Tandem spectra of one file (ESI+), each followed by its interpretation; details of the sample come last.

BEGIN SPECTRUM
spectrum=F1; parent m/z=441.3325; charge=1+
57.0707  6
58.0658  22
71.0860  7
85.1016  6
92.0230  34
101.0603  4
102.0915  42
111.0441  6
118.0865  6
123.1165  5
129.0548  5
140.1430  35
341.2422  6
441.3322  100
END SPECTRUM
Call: Tentative composition C24H45N2O5+. (p = 0.71). Observed at 95 s.
Chance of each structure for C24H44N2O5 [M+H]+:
- 0.12 CC1(C)CC(OC(=O)CCCCC(=O)OC2CC(C)(C)N(O)C(C)(C)C2)CC(C)(C)N1 (in silico)
- 0.88 not listed
Annotated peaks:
- 57.0707 = C4H9+
- 58.0658 = C3H8N+
- 71.0860 = C5H11+
- 85.1016 = C6H13+
- 101.0603 = C5H9O2+
- 102.0915 = C5H12NO+
- 111.0441 = C6H7O2+
- 118.0865 = C5H12NO2+
- 123.1165 = C9H15+
- 129.0548 = C6H9O3+
- 140.1430 = C9H18N+
- 441.3322 = C24H45N2O5+ (precursor)

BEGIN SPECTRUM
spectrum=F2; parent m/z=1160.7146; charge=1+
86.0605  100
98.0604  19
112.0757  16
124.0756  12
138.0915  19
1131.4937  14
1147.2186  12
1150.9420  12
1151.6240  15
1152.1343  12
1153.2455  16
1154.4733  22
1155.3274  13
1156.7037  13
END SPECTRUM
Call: Low-mass fragments fit 138.0915 C8H12NO+, 112.0757 C6H10NO+, 98.0604 C5H8NO+, 86.0605 C4H8NO+. No formula scored well. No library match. Observed at 95 s.

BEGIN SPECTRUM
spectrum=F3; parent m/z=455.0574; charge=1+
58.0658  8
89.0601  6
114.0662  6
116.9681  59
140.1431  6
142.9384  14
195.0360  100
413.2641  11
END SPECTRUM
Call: Low-mass fragments fit 114.0662 C4H8N3O+, 89.0601 C4H9O2+, 58.0658 C3H8N+. No formula scored well. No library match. Observed at 102 s.

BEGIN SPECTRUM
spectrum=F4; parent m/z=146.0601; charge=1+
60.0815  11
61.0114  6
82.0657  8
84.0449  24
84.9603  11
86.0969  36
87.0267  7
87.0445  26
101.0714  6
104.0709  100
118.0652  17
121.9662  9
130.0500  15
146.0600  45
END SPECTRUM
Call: Tentative composition C9H8NO+. Some main peaks are unassigned, so the spectrum may be mixed. Observed at 103 s.

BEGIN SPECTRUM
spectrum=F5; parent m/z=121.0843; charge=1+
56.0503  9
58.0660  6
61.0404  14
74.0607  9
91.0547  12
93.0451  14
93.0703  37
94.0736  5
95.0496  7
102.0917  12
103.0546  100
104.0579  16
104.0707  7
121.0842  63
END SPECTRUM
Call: Tentative composition C8H10N+. The selected precursor is its M+1 isotope peak. (p = 0.54). Observed at 103 s.

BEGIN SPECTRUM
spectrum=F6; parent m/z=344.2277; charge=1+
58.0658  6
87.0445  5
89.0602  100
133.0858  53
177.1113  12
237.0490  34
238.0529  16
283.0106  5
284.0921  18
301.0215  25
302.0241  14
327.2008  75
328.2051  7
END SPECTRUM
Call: Composition C14H34NO8+; not identified further. Another ion of the same compound would help confirm this. Observed at 103 s.

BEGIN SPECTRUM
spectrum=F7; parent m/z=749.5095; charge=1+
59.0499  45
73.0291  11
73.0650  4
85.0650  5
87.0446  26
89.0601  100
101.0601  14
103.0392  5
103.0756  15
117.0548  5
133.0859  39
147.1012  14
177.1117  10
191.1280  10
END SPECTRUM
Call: Low-mass fragments fit 133.0859 C6H13O3+, 103.0756 C5H11O2+, 103.0392 C4H7O3+, 101.0601 C5H9O2+, 89.0601 C4H9O2+, 87.0446 C4H7O2+, 85.0650 C5H9O+, 73.0291 C3H5O2+, 59.0499 C3H7O+. Commonly read as 133.0859 (polyethylene glycol unit), 89.0601 (polyethylene glycol unit), though other structures fit. No formula scored well. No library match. Observed at 104 s.

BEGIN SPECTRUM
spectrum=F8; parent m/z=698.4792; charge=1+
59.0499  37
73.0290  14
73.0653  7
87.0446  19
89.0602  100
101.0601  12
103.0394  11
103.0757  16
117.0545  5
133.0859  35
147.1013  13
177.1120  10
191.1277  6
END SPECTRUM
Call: Low-mass fragments fit 133.0859 C6H13O3+, 117.0545 C5H9O3+, 103.0757 C5H11O2+, 103.0394 C4H7O3+, 101.0601 C5H9O2+, 89.0602 C4H9O2+, 87.0446 C4H7O2+, 73.0653 C4H9O+, 73.0290 C3H5O2+. Commonly read as 133.0859 (polyethylene glycol unit), 89.0602 (polyethylene glycol unit), though other structures fit. No formula scored well. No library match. Observed at 108 s.

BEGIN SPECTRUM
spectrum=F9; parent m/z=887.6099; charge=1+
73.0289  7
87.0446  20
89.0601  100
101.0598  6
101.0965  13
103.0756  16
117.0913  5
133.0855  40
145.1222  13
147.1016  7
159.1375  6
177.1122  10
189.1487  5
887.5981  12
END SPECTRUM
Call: Low-mass fragments fit 147.1016 C7H15O3+, 103.0756 C5H11O2+, 101.0965 C6H13O+, 101.0598 C5H9O2+, 89.0601 C4H9O2+, 87.0446 C4H7O2+, 73.0289 C3H5O2+. Commonly read as 89.0601 (polyethylene glycol unit), though other structures fit. No formula scored well. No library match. Observed at 124 s.

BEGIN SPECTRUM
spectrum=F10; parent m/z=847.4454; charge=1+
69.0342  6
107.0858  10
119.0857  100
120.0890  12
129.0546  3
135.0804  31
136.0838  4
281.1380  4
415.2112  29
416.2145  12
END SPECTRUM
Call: Low-mass fragments fit 135.0804 C9H11O+, 119.0857 C9H11+, 107.0858 C8H11+, 69.0342 C4H5O+. No formula scored well. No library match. Observed at 126 s.

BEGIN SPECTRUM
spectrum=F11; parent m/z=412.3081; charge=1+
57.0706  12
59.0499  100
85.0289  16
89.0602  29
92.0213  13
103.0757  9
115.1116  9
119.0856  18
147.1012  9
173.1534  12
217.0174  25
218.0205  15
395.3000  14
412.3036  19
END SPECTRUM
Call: Low-mass fragments fit 119.0856 C9H11+, 115.1116 C7H15O+, 103.0757 C5H11O2+, 89.0602 C4H9O2+, 85.0289 C4H5O2+, 57.0706 C4H9+. Commonly read as 89.0602 (polyethylene glycol unit), though other structures fit. No formula scored well. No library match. Observed at 140 s.

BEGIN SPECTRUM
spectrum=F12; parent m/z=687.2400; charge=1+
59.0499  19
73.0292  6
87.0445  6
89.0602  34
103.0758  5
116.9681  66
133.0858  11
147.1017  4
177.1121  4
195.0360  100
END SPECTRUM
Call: Low-mass fragments fit 103.0758 C5H11O2+, 89.0602 C4H9O2+, 87.0445 C4H7O2+, 73.0292 C3H5O2+. Commonly read as 89.0602 (polyethylene glycol unit), though other structures fit. No formula scored well. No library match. Observed at 144 s.

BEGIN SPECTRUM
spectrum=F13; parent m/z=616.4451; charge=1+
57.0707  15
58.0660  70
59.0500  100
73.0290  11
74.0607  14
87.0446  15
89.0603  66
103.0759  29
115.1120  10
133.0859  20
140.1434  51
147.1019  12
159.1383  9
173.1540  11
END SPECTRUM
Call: Low-mass fragments fit 173.1540 C10H21O2+, 159.1383 C9H19O2+, 147.1019 C7H15O3+, 140.1434 C9H18N+, 133.0859 C6H13O3+, 115.1120 C7H15O+, 103.0759 C5H11O2+, 89.0603 C4H9O2+, 87.0446 C4H7O2+, 74.0607 C3H8NO+, 73.0290 C3H5O2+. Commonly read as 133.0859 (polyethylene glycol unit), 89.0603 (polyethylene glycol unit), though other structures fit. No formula scored well. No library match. Observed at 155 s.

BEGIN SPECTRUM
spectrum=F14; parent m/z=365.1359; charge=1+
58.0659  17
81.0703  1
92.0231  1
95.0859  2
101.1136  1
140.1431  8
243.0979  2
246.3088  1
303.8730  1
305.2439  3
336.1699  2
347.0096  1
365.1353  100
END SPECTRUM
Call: Composition C20H22NaO5+; not identified further. Another ion of the same compound would help confirm this. Observed at 159 s.

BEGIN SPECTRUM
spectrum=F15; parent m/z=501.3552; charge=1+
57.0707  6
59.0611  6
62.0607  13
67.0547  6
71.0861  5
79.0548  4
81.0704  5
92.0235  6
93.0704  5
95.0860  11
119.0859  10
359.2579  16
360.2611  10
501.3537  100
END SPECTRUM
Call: Low-mass fragments fit 119.0859 C9H11+, 95.0860 C7H11+, 93.0704 C7H9+, 81.0704 C6H9+, 79.0548 C6H7+, 71.0861 C5H11+, 67.0547 C5H7+, 62.0607 C2H8NO+, 59.0611 C2H7N2+. No formula scored well. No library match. Observed at 168 s.

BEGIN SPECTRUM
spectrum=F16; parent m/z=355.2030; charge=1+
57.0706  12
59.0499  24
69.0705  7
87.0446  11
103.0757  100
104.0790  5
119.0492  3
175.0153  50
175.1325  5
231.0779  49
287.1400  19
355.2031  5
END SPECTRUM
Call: Low-mass fragments fit 103.0757 C5H11O2+, 87.0446 C4H7O2+, 69.0705 C5H9+, 57.0706 C4H9+. Formula candidates: C19H32O4P+ 0.24. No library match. Observed at 177 s.

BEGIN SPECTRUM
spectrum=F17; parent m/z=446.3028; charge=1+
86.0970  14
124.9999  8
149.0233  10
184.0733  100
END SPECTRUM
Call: Low-mass fragments fit 149.0233 C8H5O3+, 86.0970 C5H12N+. No formula scored well. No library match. Observed at 186 s.

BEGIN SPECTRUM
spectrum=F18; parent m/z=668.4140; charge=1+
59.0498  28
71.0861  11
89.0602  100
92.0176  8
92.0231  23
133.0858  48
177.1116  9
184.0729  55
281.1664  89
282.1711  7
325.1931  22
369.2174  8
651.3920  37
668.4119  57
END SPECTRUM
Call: Low-mass fragments fit 133.0858 C6H13O3+, 89.0602 C4H9O2+, 71.0861 C5H11+, 59.0498 C3H7O+. Commonly read as 133.0858 (polyethylene glycol unit), 89.0602 (polyethylene glycol unit), though other structures fit. No formula scored well. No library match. Observed at 210 s.

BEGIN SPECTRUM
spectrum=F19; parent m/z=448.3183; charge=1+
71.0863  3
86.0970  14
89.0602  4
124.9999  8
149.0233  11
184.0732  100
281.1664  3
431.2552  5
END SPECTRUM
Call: Tentative composition C23H47NO5P+. (p = 0.74). Observed at 226 s.
Annotated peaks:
- 86.0970 = C5H12N+
- 124.9999 = C2H6O4P+
- 184.0732 = C5H15NO4P+

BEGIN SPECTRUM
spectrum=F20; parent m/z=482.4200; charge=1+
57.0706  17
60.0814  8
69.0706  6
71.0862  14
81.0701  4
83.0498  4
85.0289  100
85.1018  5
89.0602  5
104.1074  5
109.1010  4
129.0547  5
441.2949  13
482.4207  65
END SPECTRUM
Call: Tentative composition C29H56NO4+. (p = 0.65). Observed at 375 s.
Annotated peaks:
- 57.0706 = C4H9+
- 60.0814 = C3H10N+
- 69.0706 = C5H9+
- 71.0862 = C5H11+
- 85.0289 = C4H5O2+
- 85.1018 = C6H13+
- 104.1074 = C5H14NO+
- 109.1010 = C8H13+
- 129.0547 = C6H9O3+
- 482.4207 = C29H56NO4+ (precursor)

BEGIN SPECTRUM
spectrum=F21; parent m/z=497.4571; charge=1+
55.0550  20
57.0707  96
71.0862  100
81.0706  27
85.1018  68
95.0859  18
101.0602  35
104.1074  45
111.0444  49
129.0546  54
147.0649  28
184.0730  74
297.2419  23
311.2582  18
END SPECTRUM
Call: Low-mass fragments fit 129.0546 C6H9O3+, 111.0444 C6H7O2+, 104.1074 C5H14NO+, 101.0602 C5H9O2+, 95.0859 C7H11+, 85.1018 C6H13+, 81.0706 C6H9+, 71.0862 C5H11+, 55.0550 C4H7+. Commonly read as 104.1074 (choline), though other structures fit. No formula scored well. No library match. Observed at 404 s.

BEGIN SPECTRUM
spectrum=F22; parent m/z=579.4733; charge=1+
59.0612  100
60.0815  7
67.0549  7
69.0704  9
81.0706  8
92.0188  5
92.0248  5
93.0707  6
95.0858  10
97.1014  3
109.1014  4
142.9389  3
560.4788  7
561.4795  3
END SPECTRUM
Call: Low-mass fragments fit 95.0858 C7H11+, 81.0706 C6H9+, 69.0704 C5H9+, 67.0549 C5H7+, 60.0815 C3H10N+. No formula scored well. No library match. Observed at 424 s.

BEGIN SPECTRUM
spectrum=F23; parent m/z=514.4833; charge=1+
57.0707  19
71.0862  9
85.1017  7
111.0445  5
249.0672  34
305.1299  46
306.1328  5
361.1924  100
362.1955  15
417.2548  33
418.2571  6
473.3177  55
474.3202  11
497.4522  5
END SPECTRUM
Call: Composition C31H64NO4+; not identified further. A better scan would help confirm this. Some main peaks are unassigned, so the spectrum may be mixed. Observed at 448 s.

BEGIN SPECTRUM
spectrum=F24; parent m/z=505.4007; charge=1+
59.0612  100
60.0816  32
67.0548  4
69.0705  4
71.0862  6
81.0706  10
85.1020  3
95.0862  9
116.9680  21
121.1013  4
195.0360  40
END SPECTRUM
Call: Low-mass fragments fit 95.0862 C7H11+, 81.0706 C6H9+, 71.0862 C5H11+. No formula scored well. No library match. Observed at 480 s.

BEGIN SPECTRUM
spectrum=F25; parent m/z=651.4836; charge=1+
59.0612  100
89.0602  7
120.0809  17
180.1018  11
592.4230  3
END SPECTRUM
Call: Low-mass fragments fit 120.0809 C8H10N+, 89.0602 C4H9O2+. Commonly read as 120.0809 (phenylalanine immonium), though other structures fit. No formula scored well. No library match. Observed at 548 s.

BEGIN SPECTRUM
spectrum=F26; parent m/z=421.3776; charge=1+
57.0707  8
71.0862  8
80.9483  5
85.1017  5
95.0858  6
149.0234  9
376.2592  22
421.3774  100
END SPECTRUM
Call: Low-mass fragments fit 95.0858 C7H11+, 85.1017 C6H13+, 71.0862 C5H11+. No formula scored well. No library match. Observed at 558 s.

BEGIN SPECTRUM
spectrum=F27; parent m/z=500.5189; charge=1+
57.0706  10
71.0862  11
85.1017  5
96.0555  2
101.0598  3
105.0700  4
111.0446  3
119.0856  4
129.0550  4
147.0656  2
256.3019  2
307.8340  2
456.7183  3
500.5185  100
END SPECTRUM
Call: Tentative composition C35H66N+. (p = 0.75). Observed at 579 s.
Annotated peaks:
- 57.0706 = C4H9+
- 71.0862 = C5H11+
- 85.1017 = C6H13+
- 105.0700 = C8H9+
- 119.0856 = C9H11+
- 500.5185 = C35H66N+ (precursor)

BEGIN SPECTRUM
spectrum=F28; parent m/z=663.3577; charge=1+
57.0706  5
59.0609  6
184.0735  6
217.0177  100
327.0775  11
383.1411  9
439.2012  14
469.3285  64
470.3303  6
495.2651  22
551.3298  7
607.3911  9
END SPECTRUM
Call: Low-mass fragments fit 59.0609 C2H7N2+, 57.0706 C4H9+. No formula scored well. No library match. Observed at 606 s.

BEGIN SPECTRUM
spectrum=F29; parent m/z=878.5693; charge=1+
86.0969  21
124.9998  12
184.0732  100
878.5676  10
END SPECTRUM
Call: Probably PC 44:12, C52H80NO8P, as [M+H]+. (p = 0.87). Observed at 606 s.
Annotated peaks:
- 86.0969 = C5H12N+
- 124.9998 = C2H6O4P+
- 184.0732 = C5H15NO4P+
- 878.5676 = C52H81NO8P+ (precursor)

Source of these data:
Sample origin: Homo sapiens
Instrument: Q-Exactive MS
Study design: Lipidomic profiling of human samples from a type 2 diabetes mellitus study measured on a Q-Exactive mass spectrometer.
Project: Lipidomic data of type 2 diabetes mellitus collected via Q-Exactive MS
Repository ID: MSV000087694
